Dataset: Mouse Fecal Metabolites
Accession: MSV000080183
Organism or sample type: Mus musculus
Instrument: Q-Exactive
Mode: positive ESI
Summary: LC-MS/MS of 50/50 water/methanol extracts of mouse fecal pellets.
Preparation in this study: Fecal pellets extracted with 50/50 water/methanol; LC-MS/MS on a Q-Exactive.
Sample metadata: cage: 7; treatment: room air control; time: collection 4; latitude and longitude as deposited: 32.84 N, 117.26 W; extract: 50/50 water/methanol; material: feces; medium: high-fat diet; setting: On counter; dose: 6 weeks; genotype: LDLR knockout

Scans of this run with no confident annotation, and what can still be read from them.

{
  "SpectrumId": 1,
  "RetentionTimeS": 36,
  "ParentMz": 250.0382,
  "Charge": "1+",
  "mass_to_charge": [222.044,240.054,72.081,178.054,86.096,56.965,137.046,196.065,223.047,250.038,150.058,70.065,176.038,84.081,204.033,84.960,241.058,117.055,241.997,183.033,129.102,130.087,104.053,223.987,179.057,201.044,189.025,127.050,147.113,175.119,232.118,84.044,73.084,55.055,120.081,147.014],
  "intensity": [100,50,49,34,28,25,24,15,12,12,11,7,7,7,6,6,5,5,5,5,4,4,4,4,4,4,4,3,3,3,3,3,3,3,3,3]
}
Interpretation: Losses from the precursor: CO to 222.044. Small ions: 117.055 C5H9O3+, 84.081 C5H10N+, 72.081 C4H10N+, 70.065 C4H8N+.

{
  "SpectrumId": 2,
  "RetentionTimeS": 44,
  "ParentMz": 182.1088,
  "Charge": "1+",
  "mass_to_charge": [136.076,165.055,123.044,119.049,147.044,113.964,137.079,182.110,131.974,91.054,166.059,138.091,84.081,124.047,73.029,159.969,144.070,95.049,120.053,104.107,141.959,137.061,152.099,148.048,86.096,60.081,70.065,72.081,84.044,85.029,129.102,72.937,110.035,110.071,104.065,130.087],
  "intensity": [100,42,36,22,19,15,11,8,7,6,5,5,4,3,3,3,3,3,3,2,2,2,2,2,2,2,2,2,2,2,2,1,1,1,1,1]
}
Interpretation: Unknown.

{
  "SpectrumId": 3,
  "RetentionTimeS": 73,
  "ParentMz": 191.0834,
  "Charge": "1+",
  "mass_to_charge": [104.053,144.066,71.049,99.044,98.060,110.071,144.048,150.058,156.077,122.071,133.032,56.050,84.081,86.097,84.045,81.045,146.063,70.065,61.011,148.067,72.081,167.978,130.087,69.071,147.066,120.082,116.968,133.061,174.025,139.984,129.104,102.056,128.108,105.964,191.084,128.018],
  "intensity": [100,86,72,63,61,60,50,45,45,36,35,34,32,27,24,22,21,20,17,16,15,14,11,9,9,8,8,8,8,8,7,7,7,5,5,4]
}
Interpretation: Losses from the precursor: CH3NO to 146.063. Small ions: 86.097 C5H12N+, 84.081 C5H10N+, 84.045 C4H6NO+, 81.045 C4H5N2+, 72.081 C4H10N+, 71.049 C4H7O+, 70.065 C4H8N+, 69.071 C5H9+, 56.050 C3H6N+.

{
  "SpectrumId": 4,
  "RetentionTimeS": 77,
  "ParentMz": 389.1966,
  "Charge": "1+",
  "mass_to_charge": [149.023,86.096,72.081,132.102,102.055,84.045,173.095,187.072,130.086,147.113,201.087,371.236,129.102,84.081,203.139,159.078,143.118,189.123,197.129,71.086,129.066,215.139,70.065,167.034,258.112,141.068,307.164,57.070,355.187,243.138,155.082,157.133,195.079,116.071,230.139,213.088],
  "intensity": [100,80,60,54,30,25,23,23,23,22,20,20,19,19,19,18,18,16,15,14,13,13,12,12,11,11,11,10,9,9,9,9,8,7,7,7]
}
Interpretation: Small ions: 147.113 C6H15N2O2+, 143.118 C7H15N2O+, 132.102 C6H14NO2+, 130.086 C6H12NO2+, 129.102 C6H13N2O+, 129.066 C5H9N2O2+, 116.071 C5H10NO2+, 102.055 C4H8NO2+, 86.096 C5H12N+, 84.081 C5H10N+, 84.045 C4H6NO+, 72.081 C4H10N+, 71.086 C5H11+, 70.065 C4H8N+, 57.070 C4H9+.

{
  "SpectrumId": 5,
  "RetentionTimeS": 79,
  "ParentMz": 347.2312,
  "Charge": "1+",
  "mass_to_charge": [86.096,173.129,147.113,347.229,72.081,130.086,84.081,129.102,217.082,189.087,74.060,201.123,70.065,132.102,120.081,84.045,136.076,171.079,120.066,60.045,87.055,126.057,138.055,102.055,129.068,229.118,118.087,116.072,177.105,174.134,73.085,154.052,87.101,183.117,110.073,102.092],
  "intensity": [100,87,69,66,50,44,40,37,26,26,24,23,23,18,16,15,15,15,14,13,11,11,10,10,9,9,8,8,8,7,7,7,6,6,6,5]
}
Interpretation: Ion C15H31N4O5+, likely [M+H]+ of C15H30N4O5; structure open. Confidence 0.71.
Peak formulas, by exact mass: m/z 347.229 precursor; m/z 229.118 C10H17N2O4+; m/z 217.082 C8H13N2O5+; m/z 201.123 C9H17N2O3+; m/z 189.087 C7H13N2O4+; m/z 173.129 C8H17N2O2+; m/z 171.079 C10H9N3+•; m/z 147.113 C6H15N2O2+; m/z 138.055 C7H8NO2+; m/z 136.076 C8H10NO+; m/z 132.102 C6H14NO2+; m/z 130.086 C6H12NO2+; m/z 129.102 C6H13N2O+; m/z 120.081 C8H10N+; m/z 120.066 C4H10NO3+; m/z 102.092 C5H12NO+; m/z 102.055 C4H8NO2+; m/z 87.055 C3H7N2O+; m/z 86.096 C5H12N+; m/z 84.081 C5H10N+; m/z 84.045 C4H6NO+; m/z 74.060 C3H8NO+; m/z 72.081 C4H10N+; m/z 70.065 C4H8N+; m/z 60.045 C2H6NO+

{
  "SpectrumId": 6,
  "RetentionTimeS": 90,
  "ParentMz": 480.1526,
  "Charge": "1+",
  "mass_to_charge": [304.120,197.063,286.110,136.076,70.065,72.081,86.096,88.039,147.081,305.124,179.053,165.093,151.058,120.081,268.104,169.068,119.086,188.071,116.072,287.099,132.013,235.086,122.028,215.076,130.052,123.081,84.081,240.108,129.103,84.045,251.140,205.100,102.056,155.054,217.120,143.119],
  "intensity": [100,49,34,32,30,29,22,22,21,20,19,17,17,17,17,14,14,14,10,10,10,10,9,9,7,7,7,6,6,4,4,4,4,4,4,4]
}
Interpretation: Losses from the precursor: C6H8O6 to 304.120. Small ions: 136.076 C8H10NO+, 129.103 C6H13N2O+, 120.081 C8H10N+, 119.086 C9H11+, 88.039 C3H6NO2+, 86.096 C5H12N+, 84.081 C5H10N+, 72.081 C4H10N+, 70.065 C4H8N+.

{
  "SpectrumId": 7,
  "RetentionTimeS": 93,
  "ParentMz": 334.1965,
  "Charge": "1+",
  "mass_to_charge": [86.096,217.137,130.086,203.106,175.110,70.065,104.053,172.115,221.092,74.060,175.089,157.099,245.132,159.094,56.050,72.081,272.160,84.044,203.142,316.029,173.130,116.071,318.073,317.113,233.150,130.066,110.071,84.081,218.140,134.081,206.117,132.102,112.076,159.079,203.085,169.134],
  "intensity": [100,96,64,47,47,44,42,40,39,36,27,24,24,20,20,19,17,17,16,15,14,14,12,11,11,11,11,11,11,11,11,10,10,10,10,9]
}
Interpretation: Ion C14H28N3O6+, likely [M+H]+ of C14H27N3O6; structure open. A better scan would help confirm this. Confidence 0.90.
Candidates for C14H27N3O6 [M+H]+, with the chance of each: Thr-Thr-Leu, CC(C)CC(NC(=O)C(NC(=O)C(N)C(C)O)C(C)O)C(=O)O: 15%; Thr-Thr-Ile, CCC(C)C(NC(=O)C(NC(=O)C(N)C(C)O)C(C)O)C(=O)O: 5%; not listed: 80%
Peak formulas, by exact mass: m/z 272.160 C12H22N3O4+ (loss of C2H6O2); m/z 233.150 C10H21N2O4+; m/z 221.092 C11H13N2O3+; m/z 206.117 C12H16NO2+; m/z 203.142 C12H17N3+•; m/z 203.106 C13H15O2+; m/z 175.110 C10H13N3+•; m/z 169.134 C9H17N2O+; m/z 134.081 C5H12NO3+; m/z 132.102 C6H14NO2+; m/z 130.086 C6H12NO2+; m/z 130.066 C9H8N+; m/z 116.071 C5H10NO2+; m/z 112.076 C6H10NO+; m/z 110.071 C5H8N3+; m/z 86.096 C5H12N+; m/z 84.081 C5H10N+; m/z 84.044 C4H6NO+; m/z 74.060 C3H8NO+; m/z 72.081 C4H10N+; m/z 70.065 C4H8N+; m/z 56.050 C3H6N+

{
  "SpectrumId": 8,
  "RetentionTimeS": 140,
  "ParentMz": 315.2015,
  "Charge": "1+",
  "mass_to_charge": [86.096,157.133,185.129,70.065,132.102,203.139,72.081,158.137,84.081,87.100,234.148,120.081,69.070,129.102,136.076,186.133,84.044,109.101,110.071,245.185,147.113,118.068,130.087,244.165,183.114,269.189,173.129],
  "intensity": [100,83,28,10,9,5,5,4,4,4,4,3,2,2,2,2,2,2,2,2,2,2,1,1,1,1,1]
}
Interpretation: Ion C14H27N4O4+, likely [M+H]+ of C14H26N4O4; structure open. Confidence 0.82.
Peak formulas, by exact mass: m/z 203.139 C9H19N2O3+; m/z 185.129 C9H17N2O2+; m/z 157.133 C8H17N2O+; m/z 132.102 C6H14NO2+; m/z 86.096 C5H12N+; m/z 72.081 C4H10N+; m/z 70.065 C4H8N+
